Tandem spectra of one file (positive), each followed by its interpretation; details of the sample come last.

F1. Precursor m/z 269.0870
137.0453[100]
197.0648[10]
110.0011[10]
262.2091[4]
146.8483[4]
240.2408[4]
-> Likely formula C10H12N4O5 ([M+H]+, ion C10H13N4O5+). This scan alone may not settle the call. Retention 8.2 min.
Possible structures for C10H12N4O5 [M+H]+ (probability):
- Inosine, O=c1nc[nH]c2c1ncn2C1OC(CO)C(O)C1O (24%)
- Allopurinol riboside, OCC1OC(n2ncc3c(O)ncnc32)C(O)C1O (7%)
- not listed (69%)
Annotated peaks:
- m/z 137.0453 C5H5N4O+ (loss of C5H8O4)

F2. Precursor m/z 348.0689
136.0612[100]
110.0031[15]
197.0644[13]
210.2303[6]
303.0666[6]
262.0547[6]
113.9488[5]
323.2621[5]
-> Likely formula C10H14N5O7P ([M+H]+, ion C10H15N5O7P+). Retention 11.6 min.
Possible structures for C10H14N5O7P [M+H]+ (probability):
- 2'-Adenylic acid, Nc1ncnc2c1ncn2C1OC(CO)C(O)C1OP(=O)(O)O (28%)
- adenosine 5'-monophosphate, Nc1ncnc2c1ncn2C1OC(COP(=O)(O)O)C(O)C1O (3%)
- not listed (69%)
Annotated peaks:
- m/z 136.0612 C5H6N5+

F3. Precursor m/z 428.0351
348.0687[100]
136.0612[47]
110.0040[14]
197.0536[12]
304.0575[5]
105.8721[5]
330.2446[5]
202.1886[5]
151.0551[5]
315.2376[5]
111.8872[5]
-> [M+H]+ of C10H15N5O10P2; best candidate, uncertain: Adenosine 5'-diphosphate, Nc1ncnc2c1ncn2C1OC(COP(=O)(O)OP(=O)(O)O)C(O)C1O. Retention 12.7 min.
Possible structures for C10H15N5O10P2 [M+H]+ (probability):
- Adenosine 5'-diphosphate, Nc1ncnc2c1ncn2C1OC(COP(=O)(O)OP(=O)(O)O)C(O)C1O (65%)
- Adenosine 3',5'-diphosphate, Nc1ncnc2c1ncn2C1OC(COP(=O)(O)O)C(OP(=O)(O)O)C1O (4%)
- not listed (31%)
Annotated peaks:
- m/z 136.0612 C5H6N5+
- m/z 348.0687 C10H15N5O7P+ (loss of HPO3)

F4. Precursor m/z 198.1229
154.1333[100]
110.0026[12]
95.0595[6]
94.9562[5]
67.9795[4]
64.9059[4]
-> Likely formula C9H15N3O2 ([M+H]+, ion C9H16N3O2+). Retention 10.3 min.
Possible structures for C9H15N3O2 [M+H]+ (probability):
- Hercynine, C[N+](C)(C)C(Cc1cnc[nH]1)C(=O)[O-] (11%)
- not listed (89%)
Annotated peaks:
- m/z 95.0595 C5H7N2+ (loss of C4H9NO2)
- m/z 154.1333 C8H16N3+ (loss of CO2)

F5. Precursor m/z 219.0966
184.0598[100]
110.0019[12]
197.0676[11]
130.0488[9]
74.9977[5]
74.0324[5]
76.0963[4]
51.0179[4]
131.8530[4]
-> Best ion formula, uncertain: C8H15N2O5+. Retention 9.3 min.
Possible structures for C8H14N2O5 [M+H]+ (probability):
- 5-amino-2-(2-carboxyethylamino)-5-oxopentanoic acid, NC(=O)CCC(NCCC(=O)O)C(=O)O (13%)
- not listed (87%)
Annotated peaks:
- m/z 130.0488 C5H8NO3+ (loss of C3H7NO2)
- m/z 184.0598 C8H10NO4+ (loss of H2O + NH3)

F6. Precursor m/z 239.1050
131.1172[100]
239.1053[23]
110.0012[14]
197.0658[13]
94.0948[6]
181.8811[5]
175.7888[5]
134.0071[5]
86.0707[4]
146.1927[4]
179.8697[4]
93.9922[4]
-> [M+H]+ of C8H18N2O4S; best candidate, uncertain: 4-(2-Hydroxyethyl)-1-piperazineethanesulfonic acid, O=S(=O)(O)CCN1CCN(CCO)CC1. Likely class: Diazinanes. Retention 8.1 min.
Possible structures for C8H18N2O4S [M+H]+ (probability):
- 4-(2-Hydroxyethyl)-1-piperazineethanesulfonic acid, O=S(=O)(O)CCN1CCN(CCO)CC1 (64%)
- not listed (36%)
Annotated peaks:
- m/z 131.1172 C6H15N2O+ (loss of C2H4O3S)
- m/z 239.1053 precursor

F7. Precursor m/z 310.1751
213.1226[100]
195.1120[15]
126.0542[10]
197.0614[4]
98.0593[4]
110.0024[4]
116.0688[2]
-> Tentatively Pro-Pro-Pro, O=C(O)C1CCCN1C(=O)C1CCCN1C(=O)C1CCCN1 or a related isomer (C15H23N3O4, [M+H]+). Retention 10.0 min.
Possible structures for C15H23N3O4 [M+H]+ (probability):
- Pro-Pro-Pro, O=C(O)C1CCCN1C(=O)C1CCCN1C(=O)C1CCCN1 (54%)
- not listed (46%)
Annotated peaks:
- m/z 126.0542 C6H8NO2+ (loss of C9H16N2O2)
- m/z 195.1120 C10H15N2O2+ (loss of C5H9NO2)
- m/z 213.1226 C10H17N2O3+ (loss of C5H7NO)

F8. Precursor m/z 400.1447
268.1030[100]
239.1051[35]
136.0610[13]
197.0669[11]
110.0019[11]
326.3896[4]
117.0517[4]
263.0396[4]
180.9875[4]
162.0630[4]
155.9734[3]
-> Best ion formula, uncertain: C15H22N5O8+. Retention 8.6 min.
Possible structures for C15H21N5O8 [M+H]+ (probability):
- OCC1OC(Nc2ncnc3c2ncn3C2OC(CO)C(O)C2O)C(O)C1O (19%)
- Nc1ncnc2c1ncn2C1OC(COC2OC(CO)C(O)C2O)C(O)C1O (11%)
- N=c1c2ncn(C3OC(CO)C(O)C3O)c2ncn1C1OC(CO)C(O)C1O (6%)
- Nc1ncnc2c1ncn2C1OC(COC2OCC(O)C(O)C2O)C(O)C1O (5%)
- not listed (59%)
Annotated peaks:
- m/z 136.0610 C5H6N5+
- m/z 197.0669 C7H9N4O3+
- m/z 239.1051 C14H13N3O+•
- m/z 268.1030 C10H14N5O4+ (loss of C5H8O4)

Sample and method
Sample origin: Schizosaccharomyces pombe
Acquired on: LTQ Orbitrap Classic (Thermo Scientific)
Preparation in this study: Cell extracts analysed by HILIC (ZIC-pHILIC 150x2.1 mm, 5 um) on an LTQ Orbitrap with electrospray, positive mode, m/z 100-1000.
Material: cell extract
Title: MetaboLights MTBLS316 - GNPS Specific biomarkers for stochastic division patterns and starvation-induced quiescence under limited glucose levels in fission yeast
Repository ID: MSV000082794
